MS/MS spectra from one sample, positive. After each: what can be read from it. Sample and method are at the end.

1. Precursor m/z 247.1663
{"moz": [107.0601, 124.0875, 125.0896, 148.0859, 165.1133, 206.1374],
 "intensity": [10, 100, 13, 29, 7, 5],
 "ann": ["C6H7N2+", "C6H10N3+", "", "C8H10N3+", "C8H13N4+", ""]}
Annotation?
Ion formula probably C12H19N6+. RT = 538 s

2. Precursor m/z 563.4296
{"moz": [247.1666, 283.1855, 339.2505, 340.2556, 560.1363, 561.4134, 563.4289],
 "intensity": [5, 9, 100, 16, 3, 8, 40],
 "ann": ["C14H24NaO2+", "", "C18H36NaO4+", "", "", "", "precursor"]}
Identity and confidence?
Ion formula probably C32H60NaO6+. RT = 547 s

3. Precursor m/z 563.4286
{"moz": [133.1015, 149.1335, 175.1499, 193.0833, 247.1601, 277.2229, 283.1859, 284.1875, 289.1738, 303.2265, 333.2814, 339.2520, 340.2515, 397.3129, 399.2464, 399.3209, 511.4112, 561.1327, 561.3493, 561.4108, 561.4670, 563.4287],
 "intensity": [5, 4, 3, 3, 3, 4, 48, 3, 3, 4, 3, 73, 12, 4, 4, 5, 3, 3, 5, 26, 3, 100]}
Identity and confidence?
Ion formula probably C32H60NaO6+. A better scan would help confirm this. RT = 549 s

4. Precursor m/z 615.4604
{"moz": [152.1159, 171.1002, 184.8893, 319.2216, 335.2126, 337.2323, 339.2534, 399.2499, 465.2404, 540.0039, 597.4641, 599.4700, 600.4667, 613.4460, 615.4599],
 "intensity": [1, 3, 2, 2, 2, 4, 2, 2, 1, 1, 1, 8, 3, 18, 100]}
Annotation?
Ion formula probably C36H64NaO6+. A better scan would help confirm this. RT = 550 s

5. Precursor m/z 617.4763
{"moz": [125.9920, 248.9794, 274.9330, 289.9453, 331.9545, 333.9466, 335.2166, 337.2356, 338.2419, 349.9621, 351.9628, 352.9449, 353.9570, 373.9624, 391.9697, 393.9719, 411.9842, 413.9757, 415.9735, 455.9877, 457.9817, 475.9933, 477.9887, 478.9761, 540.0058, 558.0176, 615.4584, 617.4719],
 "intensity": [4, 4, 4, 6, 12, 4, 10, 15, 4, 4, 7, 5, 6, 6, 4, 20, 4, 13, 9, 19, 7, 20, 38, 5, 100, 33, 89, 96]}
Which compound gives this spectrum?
Ion formula probably C36H66NaO6+. Another ion of the same compound would help confirm this. Some main peaks are unassigned, so the spectrum may be mixed. RT = 562 s

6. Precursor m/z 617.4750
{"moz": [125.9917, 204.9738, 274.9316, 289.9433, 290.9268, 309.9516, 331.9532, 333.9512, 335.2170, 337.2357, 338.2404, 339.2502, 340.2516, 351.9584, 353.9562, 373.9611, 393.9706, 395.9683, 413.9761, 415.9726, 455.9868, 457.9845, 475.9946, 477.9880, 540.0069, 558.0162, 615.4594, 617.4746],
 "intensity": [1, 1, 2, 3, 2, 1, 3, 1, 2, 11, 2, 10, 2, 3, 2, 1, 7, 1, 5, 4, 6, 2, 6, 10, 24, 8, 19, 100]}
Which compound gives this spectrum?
Ion formula probably C36H66NaO6+. Another ion of the same compound would help confirm this. RT = 568 s

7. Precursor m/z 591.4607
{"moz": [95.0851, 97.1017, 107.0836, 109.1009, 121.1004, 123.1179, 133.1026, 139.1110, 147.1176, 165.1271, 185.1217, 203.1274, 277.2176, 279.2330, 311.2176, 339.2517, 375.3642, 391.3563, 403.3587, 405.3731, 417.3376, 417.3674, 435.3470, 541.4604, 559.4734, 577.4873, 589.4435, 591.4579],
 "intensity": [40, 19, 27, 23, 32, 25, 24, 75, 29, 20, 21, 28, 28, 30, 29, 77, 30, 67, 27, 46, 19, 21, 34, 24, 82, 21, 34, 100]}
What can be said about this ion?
Small ions: 165.1271 C11H17O+, 109.1009 C8H13+, 97.1017 C7H13+, 95.0851 C7H11+. RT = 569 s

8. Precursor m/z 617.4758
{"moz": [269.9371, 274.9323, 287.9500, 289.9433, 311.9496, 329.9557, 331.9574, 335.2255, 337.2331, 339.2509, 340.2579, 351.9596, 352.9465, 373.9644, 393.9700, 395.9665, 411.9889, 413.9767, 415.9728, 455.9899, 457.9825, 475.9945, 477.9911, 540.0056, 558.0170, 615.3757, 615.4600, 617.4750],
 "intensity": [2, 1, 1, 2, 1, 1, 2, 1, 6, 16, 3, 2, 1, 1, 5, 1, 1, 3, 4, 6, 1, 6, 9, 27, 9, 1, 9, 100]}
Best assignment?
Ion formula probably C36H66NaO6+. Another ion of the same compound would help confirm this. RT = 570 s

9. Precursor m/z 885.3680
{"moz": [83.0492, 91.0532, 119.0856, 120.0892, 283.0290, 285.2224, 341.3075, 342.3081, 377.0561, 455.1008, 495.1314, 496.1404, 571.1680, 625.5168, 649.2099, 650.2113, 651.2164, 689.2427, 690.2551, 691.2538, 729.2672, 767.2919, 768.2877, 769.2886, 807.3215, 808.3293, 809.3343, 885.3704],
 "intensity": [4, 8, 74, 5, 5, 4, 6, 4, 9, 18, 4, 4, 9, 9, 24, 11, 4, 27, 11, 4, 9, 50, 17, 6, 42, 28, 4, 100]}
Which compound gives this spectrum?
Losses from the precursor: C6H6 to 807.3215. Small ions: 119.0856 C9H11+, 83.0492 C5H7O+. RT = 578 s

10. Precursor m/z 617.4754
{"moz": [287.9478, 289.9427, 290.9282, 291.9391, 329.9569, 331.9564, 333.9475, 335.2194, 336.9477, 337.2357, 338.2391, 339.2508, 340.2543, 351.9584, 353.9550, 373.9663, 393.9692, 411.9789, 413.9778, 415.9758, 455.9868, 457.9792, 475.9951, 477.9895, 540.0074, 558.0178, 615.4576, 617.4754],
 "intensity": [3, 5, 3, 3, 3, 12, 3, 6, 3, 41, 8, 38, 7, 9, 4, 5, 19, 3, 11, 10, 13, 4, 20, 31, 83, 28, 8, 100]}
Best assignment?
Ion formula probably C36H66NaO6+. Another ion of the same compound would help confirm this. Some main peaks are unassigned, so the spectrum may be mixed. RT = 580 s

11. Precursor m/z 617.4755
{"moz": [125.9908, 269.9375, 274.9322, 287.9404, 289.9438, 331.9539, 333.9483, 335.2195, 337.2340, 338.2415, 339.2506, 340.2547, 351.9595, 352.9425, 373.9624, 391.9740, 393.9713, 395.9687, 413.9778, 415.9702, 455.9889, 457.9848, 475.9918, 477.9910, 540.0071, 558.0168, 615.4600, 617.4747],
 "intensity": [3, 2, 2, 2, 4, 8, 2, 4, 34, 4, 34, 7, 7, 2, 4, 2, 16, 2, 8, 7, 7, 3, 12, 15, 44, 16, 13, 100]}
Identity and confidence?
Ion formula probably C36H66NaO6+. Another ion of the same compound would help confirm this. RT = 582 s

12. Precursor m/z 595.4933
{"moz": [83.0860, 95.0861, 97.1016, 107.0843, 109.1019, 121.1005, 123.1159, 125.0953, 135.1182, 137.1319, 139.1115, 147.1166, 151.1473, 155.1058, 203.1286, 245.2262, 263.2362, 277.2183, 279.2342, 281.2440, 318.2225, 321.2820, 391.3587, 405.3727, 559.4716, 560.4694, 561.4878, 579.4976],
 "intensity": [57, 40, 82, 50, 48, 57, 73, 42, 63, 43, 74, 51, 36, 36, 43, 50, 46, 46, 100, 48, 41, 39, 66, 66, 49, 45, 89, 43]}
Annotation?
Ion formula probably C36H67O6+. RT = 582 s

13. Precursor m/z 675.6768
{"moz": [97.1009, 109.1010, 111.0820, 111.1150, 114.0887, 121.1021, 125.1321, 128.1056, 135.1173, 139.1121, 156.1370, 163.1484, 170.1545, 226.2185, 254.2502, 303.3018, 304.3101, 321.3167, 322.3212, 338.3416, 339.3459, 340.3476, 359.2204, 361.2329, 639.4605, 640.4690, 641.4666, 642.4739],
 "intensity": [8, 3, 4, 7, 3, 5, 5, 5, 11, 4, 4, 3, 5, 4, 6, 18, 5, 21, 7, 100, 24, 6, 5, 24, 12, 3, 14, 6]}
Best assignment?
Composition C44H87N2O2+; not identified further. RT = 585 s

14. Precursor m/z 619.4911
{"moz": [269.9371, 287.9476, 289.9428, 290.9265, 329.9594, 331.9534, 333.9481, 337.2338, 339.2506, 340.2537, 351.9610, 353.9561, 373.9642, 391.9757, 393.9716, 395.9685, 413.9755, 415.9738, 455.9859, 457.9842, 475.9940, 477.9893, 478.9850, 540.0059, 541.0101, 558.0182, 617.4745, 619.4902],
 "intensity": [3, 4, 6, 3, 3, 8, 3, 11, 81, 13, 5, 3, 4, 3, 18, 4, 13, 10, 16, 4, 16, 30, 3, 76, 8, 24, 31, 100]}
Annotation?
Ion formula probably C36H68NaO6+. Another ion of the same compound would help confirm this. RT = 586 s

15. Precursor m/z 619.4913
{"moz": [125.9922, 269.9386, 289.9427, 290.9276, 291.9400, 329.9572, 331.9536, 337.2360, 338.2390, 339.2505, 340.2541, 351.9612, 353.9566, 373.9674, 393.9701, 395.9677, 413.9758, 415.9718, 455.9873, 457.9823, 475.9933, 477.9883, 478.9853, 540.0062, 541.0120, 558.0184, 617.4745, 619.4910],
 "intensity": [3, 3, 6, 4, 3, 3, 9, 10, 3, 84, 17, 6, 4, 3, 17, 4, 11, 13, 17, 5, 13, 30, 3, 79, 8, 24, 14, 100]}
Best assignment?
Ion formula probably C36H68NaO6+. Another ion of the same compound would help confirm this. Some main peaks are unassigned, so the spectrum may be mixed. RT = 589 s

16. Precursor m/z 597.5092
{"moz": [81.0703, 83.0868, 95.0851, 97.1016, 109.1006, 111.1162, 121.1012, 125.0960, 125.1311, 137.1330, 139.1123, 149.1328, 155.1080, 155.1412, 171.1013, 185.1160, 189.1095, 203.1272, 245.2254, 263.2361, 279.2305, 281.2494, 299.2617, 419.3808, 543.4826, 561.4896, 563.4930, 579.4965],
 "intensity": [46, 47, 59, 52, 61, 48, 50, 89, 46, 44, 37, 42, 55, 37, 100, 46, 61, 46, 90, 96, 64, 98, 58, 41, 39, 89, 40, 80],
 "ann": ["C6H9+", "", "C7H11+", "C7H13+", "C8H13+", "C8H15+", "C9H13+", "C8H13O+", "", "C10H17+", "C9H15O+", "C11H17+", "", "", "C9H15O3+", "", "", "C10H19O4+", "C18H29+", "C18H31O+", "C18H31O2+", "", "", "", "", "", "", "C36H67O5+"]}
What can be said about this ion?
Ion formula probably C36H69O6+. RT = 591 s

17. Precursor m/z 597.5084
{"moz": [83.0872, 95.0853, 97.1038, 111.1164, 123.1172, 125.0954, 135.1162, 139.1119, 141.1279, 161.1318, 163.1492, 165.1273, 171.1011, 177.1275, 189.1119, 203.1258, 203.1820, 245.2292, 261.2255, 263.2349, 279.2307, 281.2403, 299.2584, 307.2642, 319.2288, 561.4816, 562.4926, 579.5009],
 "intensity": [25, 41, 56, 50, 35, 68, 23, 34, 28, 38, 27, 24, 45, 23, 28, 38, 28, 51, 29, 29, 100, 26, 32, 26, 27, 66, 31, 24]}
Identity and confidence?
Ion formula probably C36H69O6+. RT = 598 s

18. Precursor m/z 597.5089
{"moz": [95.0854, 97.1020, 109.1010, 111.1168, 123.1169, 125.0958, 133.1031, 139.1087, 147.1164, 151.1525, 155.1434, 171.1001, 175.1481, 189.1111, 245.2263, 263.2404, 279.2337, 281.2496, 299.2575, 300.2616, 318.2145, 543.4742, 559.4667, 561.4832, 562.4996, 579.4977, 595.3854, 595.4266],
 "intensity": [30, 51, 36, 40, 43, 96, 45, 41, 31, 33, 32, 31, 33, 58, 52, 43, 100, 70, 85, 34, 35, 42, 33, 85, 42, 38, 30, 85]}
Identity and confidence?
Ion formula probably C36H69O6+. RT = 600 s

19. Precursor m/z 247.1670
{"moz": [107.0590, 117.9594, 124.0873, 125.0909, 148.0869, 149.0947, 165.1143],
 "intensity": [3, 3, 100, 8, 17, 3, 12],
 "ann": ["", "", "C6H10N3+", "", "C8H10N3+", "", ""]}
Which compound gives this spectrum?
Ion formula probably C12H19N6+. RT = 619 s

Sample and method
Organism or sample type: Homo sapiens
MS platform: maXis
Clinical group: healthy
Extract: ethanol-water (9:1)
Method: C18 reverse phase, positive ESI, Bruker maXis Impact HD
Material: blood plasma
Project: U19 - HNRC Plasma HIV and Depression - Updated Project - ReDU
